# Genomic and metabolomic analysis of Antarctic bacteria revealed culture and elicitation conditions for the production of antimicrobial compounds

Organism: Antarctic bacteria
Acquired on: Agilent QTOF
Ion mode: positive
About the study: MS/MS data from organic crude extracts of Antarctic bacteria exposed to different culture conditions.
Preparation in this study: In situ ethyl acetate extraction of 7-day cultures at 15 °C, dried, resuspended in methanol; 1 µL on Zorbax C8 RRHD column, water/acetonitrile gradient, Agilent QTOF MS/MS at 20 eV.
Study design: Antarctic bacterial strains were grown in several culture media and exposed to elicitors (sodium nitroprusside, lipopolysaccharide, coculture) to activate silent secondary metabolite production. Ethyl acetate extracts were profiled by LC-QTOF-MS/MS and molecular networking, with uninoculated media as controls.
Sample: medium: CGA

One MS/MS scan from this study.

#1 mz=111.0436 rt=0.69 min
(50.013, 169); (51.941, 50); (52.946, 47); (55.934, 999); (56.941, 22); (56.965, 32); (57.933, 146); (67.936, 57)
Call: Ion formula probably C6H7O2+. This ion alone may not settle the call. Some main peaks are unassigned, so the spectrum may be mixed.
